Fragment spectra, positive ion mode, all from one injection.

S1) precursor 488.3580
472.335 : 124 / 471.332 : 290 = C26H47O7+ (NH3 lost) / 360.210 : 155 / 359.207 : 592 = C18H31O7+ (*c1ccc(OCCOCCOCCOCCOCCOCCO)cc1) / 278.219 : 84 / 277.216 : 381 / 271.154 : 54 = C14H23O5+ / 233.190 : 249 = C16H25O+ (*CCOc1ccc(C(C)(C)CC(C)(C)C)cc1) / 209.117 : 157 = C12H17O3+ / 177.112 : 210 / 166.095 : 55 / 165.091 : 467 = C10H13O2+ / 147.080 : 142 = C10H11O+ / 133.086 : 703 / 121.065 : 579 = C8H9O+ / 93.070 : 65 = C7H9+ / 89.060 : 999 / 87.044 : 69 = C4H7O2+
-> [M+NH4]+ of C26H46O7, probably CC(C)(C)CC(C)(C)c1ccc(OCCOCCOCCOCCOCCOCCO)cc1. Estimated probability 0.77. RT = 10.4 min.
Chance of each structure for C26H46O7 [M+NH4]+: CC(C)(C)CC(C)(C)c1ccc(OCCOCCOCCOCCOCCOCCO)cc1: 77%; something else: 23%

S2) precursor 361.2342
361.235 : 999 = C20H34NaO4+ (precursor) / 345.246 : 6 / 249.109 : 16 = C12H18NaO4+ (C8H16 lost) / 165.081 : 13 / 164.079 : 130 / 163.075 : 133 = C10H11O2+ (C10H23NaO2 lost) / 161.081 : 8 = C7H13O4+ / 153.127 : 7 = C10H17O+ / 143.070 : 7 = C7H11O3+ / 129.054 : 8 = C6H9O3+ / 115.075 : 7 = C6H11O2+ / 111.044 : 16 = C6H7O2+ / 109.101 : 5 / 106.037 : 42 / 105.033 : 79 = C7H5O+ / 95.086 : 6 = C7H11+
-> Tentative composition C20H34NaO4+. Estimated probability 0.73. RT = 10.4 min

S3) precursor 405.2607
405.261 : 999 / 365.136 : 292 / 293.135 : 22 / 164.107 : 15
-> Tentative composition C22H38NaO5+. A better scan would help confirm this. RT = 10.4 min

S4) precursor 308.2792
292.256 : 57 / 291.254 : 176 = C16H35O4+ (NH3 lost) / 152.100 : 62 / 151.097 : 657 = C6H15O4+ (C10H23N lost) / 133.086 : 272 / 107.070 : 59 = C4H11O3+ / 90.063 : 55 / 89.060 : 999 / 85.101 : 233 = C6H13+
-> [M+NH4]+ of C16H34O4; a weak lead is 2-[2-(2-decoxyethoxy)ethoxy]ethanol, CCCCCCCCCCOCCOCCOCCO or something close to it. Estimated probability 0.55. RT = 10.3 min.
Chance of each structure for C16H34O4 [M+NH4]+: 2-[2-(2-decoxyethoxy)ethoxy]ethanol, CCCCCCCCCCOCCOCCOCCO: 55%; 2-[2-[2-(8-methylnonoxy)ethoxy]ethoxy]ethanol, CC(C)CCCCCCCOCCOCCOCCO: 11%; something else: 34%

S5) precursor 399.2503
383.279 : 90 / 300.165 : 60 / 299.161 : 345 = C12H28O6P+ (C6H12O lost) / 271.154 : 948 / 209.117 : 95 = C12H17O3+ (C6H23O4P lost) / 200.076 : 90 / 199.073 : 999 = C6H16O5P+ / 165.091 : 356 = C10H13O2+ / 147.080 : 52 = C10H11O+ / 143.010 : 185 = C2H8O5P+ / 133.086 : 193 = C6H13O3+ / 125.000 : 67 = C2H6O4P+ / 121.065 : 513 = C8H9O+ / 101.096 : 395 = C6H13O+ / 98.984 : 189 = H4O4P+ / 93.070 : 51 = C7H9+ / 89.060 : 380 = C4H9O2+ / 83.086 : 280 = C6H11+
-> [M+H]+ of C18H39O7P; probably Tri(butoxyethyl)phosphate, CCCCOCCOP(=O)(OCCOCCCC)OCCOCCCC or a near isomer. Estimated probability 0.74. RT = 10.4 min.
Chance of each structure for C18H39O7P [M+H]+: Tri(butoxyethyl)phosphate, CCCCOCCOP(=O)(OCCOCCCC)OCCOCCCC: 50%; something else: 50%

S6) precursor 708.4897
708.492 : 104 = C36H70NO12+ (precursor) / 692.464 : 54 / 691.464 : 64 = C36H67O12+ (NH3 lost) / 447.348 : 58 / 321.244 : 58 = C20H33O3+ / 278.219 : 68 / 277.216 : 363 = C18H29O2+ / 233.190 : 270 = C16H25O+ / 177.113 : 221 = C8H17O4+ / 175.097 : 55 = C8H15O4+ / 165.091 : 102 = C10H13O2+ / 149.096 : 57 = C10H13O+ / 147.080 : 116 = C10H11O+ / 133.086 : 725 = C6H13O3+ / 131.071 : 90 = C6H11O3+ / 121.065 : 172 = C8H9O+ / 89.060 : 999 = C4H9O2+ / 87.044 : 252 = C4H7O2+
-> [M+NH4]+ of C36H66O12; best candidate, uncertain: Octoxynol-11, CC(C)(C)CC(C)(C)c1ccc(OCCOCCOCCOCCOCCOCCOCCOCCOCCOCCOCCO)cc1. Estimated probability 0.58. RT = 10.3 min.
Chance of each structure for C36H66O12 [M+NH4]+: Octoxynol-11, CC(C)(C)CC(C)(C)c1ccc(OCCOCCOCCOCCOCCOCCOCCOCCOCCOCCOCCO)cc1: 58%; CCCCCCCCc1ccc(OCCOCCOCCOCCOCCOCCOCCOCCOCCOCCOCCO)cc1: 8%; something else: 34%

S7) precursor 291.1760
291.176 : 999 = C18H27OS+ (precursor) / 249.233 : 31 / 233.190 : 63 = C16H25O+ (C2H2S lost) / 231.120 : 112 = C15H19S+ (C3H8O lost) / 218.108 : 45 / 217.105 : 205 = C14H17S+ (C4H10O lost) / 204.093 : 37 / 203.089 : 209 = C13H15S+ (C5H12O lost) / 191.089 : 34 = C12H15S+ (C6H12O lost) / 190.077 : 35 / 189.073 : 192 = C12H13S+ (C6H14O lost) / 177.073 : 46 = C11H13S+ (C7H14O lost) / 175.058 : 166 = C11H11S+ (C7H16O lost) / 163.058 : 42 = C10H11S+ (C8H16O lost) / 161.042 : 87 = C10H9S+ (C8H18O lost) / 149.042 : 45 = C9H9S+ (C9H18O lost) / 97.101 : 32 = C7H13+ (C11H14OS lost) / 83.086 : 44 = C6H11+
-> Tentative composition C18H27OS+. Estimated probability 0.90. RT = 10.4 min

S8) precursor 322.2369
282.196 : 252 / 281.192 : 999 / 273.257 : 177 / 163.076 : 190 / 151.096 : 149 / 147.117 : 203 = C11H15+ (C6H18NNaO3 lost) / 135.117 : 237 = C10H15+ (C7H18NNaO3 lost) / 133.101 : 150 = C10H13+ (C7H20NNaO3 lost) / 123.117 : 333 = C9H15+ (C8H18NNaO3 lost) / 121.101 : 197 = C9H13+ / 111.117 : 266 = C8H15+ / 109.101 : 514 = C8H13+ / 107.086 : 194 = C8H11+ / 97.101 : 425 = C7H13+ / 95.086 : 539 = C7H11+ / 87.044 : 244 = C4H7O2+ / 83.086 : 484 = C6H11+ / 81.070 : 368 = C6H9+
-> Tentative composition C17H33NNaO3+. Another ion of the same compound would help confirm this. Estimated probability 0.55. RT = 10.4 min

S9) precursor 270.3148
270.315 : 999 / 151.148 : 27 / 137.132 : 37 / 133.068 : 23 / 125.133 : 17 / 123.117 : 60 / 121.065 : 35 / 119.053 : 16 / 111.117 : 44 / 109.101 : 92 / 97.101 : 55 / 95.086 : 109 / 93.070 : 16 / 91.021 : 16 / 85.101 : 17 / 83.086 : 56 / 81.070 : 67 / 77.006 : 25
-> The ion is C18H40N+. RT = 10.4 min

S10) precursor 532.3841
516.361 : 129 / 515.358 : 286 = C28H51O8+ (NH3 lost) / 404.236 : 97 / 403.233 : 314 = C20H35O8+ (*c1ccc(OCCOCCOCCOCCOCCOCCOCCO)cc1) / 321.242 : 93 / 278.219 : 77 / 277.216 : 393 = C18H29O2+ (*CCOCCOc1ccc(C(C)(C)CC(C)(C)C)cc1) / 234.194 : 52 / 233.190 : 273 = C16H25O+ (*CCOc1ccc(C(C)(C)CC(C)(C)C)cc1) / 209.117 : 130 = C12H17O3+ / 177.112 : 226 / 165.091 : 300 = C10H13O2+ / 147.080 : 144 = C10H11O+ / 134.089 : 50 / 133.086 : 758 / 121.065 : 409 = C8H9O+ / 89.060 : 999 / 87.044 : 102 = C4H7O2+
-> [M+NH4]+ of C28H50O8, probably CC(C)(C)CC(C)(C)c1ccc(OCCOCCOCCOCCOCCOCCOCCO)cc1. Estimated probability 0.74. RT = 10.4 min.
Chance of each structure for C28H50O8 [M+NH4]+: CC(C)(C)CC(C)(C)c1ccc(OCCOCCOCCOCCOCCOCCOCCO)cc1: 74%; something else: 26%

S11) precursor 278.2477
261.221 : 559 = C18H29O+ (NH3 lost) / 247.169 : 665 / 243.211 : 344 = C18H27+ (H2O + NH3 lost) / 191.089 : 316 / 177.073 : 491 / 173.133 : 228 / 163.058 : 514 / 159.117 : 332 / 145.101 : 277 = C11H13+ (C7H19NO lost) / 143.107 : 999 / 135.117 : 277 = C10H15+ (C8H17NO lost) / 123.117 : 282 = C9H15+ (C9H17NO lost) / 121.101 : 340 = C9H13+ (C9H19NO lost) / 109.101 : 521 = C8H13+ (C10H19NO lost) / 107.086 : 289 = C8H11+ (C10H21NO lost) / 95.086 : 884 = C7H11+ (C11H21NO lost) / 93.070 : 296 = C7H9+ (C11H23NO lost) / 81.070 : 813 = C6H9+ (C12H23NO lost)
-> The ion is C18H32NO+. A better scan would help confirm this. Estimated probability 0.94. RT = 10.3 min

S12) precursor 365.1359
365.136 : 999 = C20H22NaO5+ (precursor) / 325.158 : 8 / 244.103 : 6 / 243.099 : 32 = C13H16NaO3+ (C7H6O2 lost) / 145.112 : 6 / 144.110 : 71 / 143.107 : 90 = C8H15O2+
-> [M+Na]+ of C20H22O5; best candidate, uncertain: Di(propylene glycol) dibenzoate, CC(COCC(C)OC(=O)c1ccccc1)OC(=O)c1ccccc1. Another ion of the same compound would help confirm this. Estimated probability 0.57. RT = 10.4 min

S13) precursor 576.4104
576.409 : 58 = C30H58NO9+ (precursor) / 560.387 : 90 / 559.385 : 174 = C30H55O9+ (NH3 lost) / 447.259 : 137 = C22H39O9+ (C8H19N lost) / 321.242 : 73 / 278.219 : 87 / 277.216 : 422 = C18H29O2+ / 234.194 : 60 / 233.190 : 307 = C16H25O+ / 209.117 : 78 = C12H17O3+ / 177.112 : 225 = C8H17O4+ / 165.091 : 235 = C10H13O2+ / 147.080 : 139 = C10H11O+ / 133.086 : 757 = C6H13O3+ / 131.070 : 62 = C6H11O3+ / 121.065 : 312 = C8H9O+ / 89.060 : 999 = C4H9O2+ / 87.044 : 146 = C4H7O2+
-> [M+NH4]+ of C30H54O9; best candidate, uncertain: Anapoe-X-114, CC(C)(C)CC(C)(C)c1ccc(OCCOCCOCCOCCOCCOCCOCCOCCO)cc1. Estimated probability 0.52. RT = 10.4 min.
Chance of each structure for C30H54O9 [M+NH4]+: Anapoe-X-114, CC(C)(C)CC(C)(C)c1ccc(OCCOCCOCCOCCOCCOCCOCCOCCO)cc1: 52%; CCCCCCCCc1ccc(OCCOCCOCCOCCOCCOCCOCCOCCO)cc1: 11%; something else: 37%

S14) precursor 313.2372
313.235 : 999 = C18H33O4+ (precursor) / 269.193 : 27 / 187.133 : 9 = C10H19O3+ (C8H14O lost) / 186.149 : 12 / 170.154 : 20 / 167.107 : 37 = C10H15O2+ (C8H18O2 lost) / 153.128 : 9 = C10H17O+ (C8H16O3 lost) / 149.097 : 15 = C10H13O+ (C8H20O3 lost) / 135.117 : 12 = C10H15+ (C8H18O4 lost) / 127.112 : 24 = C8H15O+ (C10H18O3 lost) / 123.117 : 10 = C9H15+ (C9H18O4 lost) / 121.101 : 15 = C9H13+ (C9H20O4 lost) / 111.117 : 14 = C8H15+ / 109.101 : 24 = C8H13+ / 107.086 : 23 = C8H11+ / 95.086 : 21 = C7H11+ / 83.086 : 11 = C6H11+ / 81.070 : 18 = C6H9+
-> The ion is C18H33O4+. A better scan would help confirm this. Estimated probability 0.92. RT = 10.3 min

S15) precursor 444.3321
428.309 : 94 / 427.305 : 244 = C24H43O6+ (NH3 lost) / 399.251 : 79 / 316.183 : 232 / 315.180 : 999 = C16H27O6+ (*c1ccc(OCCOCCOCCOCCOCCO)cc1) / 299.161 : 149 / 277.216 : 172 / 233.190 : 141 = C16H25O+ (*CCOc1ccc(C(C)(C)CC(C)(C)C)cc1) / 209.117 : 200 = C12H17O3+ / 199.073 : 192 / 177.112 : 99 / 165.091 : 451 = C10H13O2+ / 147.081 : 99 = C10H11O+ / 133.086 : 544 / 122.068 : 68 / 121.065 : 671 = C8H9O+ / 93.070 : 65 = C7H9+ / 89.060 : 719
-> [M+NH4]+ of C24H42O6, probably CC(C)(C)CC(C)(C)c1ccc(OCCOCCOCCOCCOCCO)cc1. Estimated probability 0.75. RT = 10.4 min.
Chance of each structure for C24H42O6 [M+NH4]+: CC(C)(C)CC(C)(C)c1ccc(OCCOCCOCCOCCOCCO)cc1: 75%; something else: 25%

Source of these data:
Source given for the study: environmental samples
Acquired on: Q Exactive
Preparation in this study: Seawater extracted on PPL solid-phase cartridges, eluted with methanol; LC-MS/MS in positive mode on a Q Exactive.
Method: positive mode
Extract: PPL solid-phase extraction
Material: seawater dissolved organic matter
Title: Marine DOM Hawaii K-Bay Survey
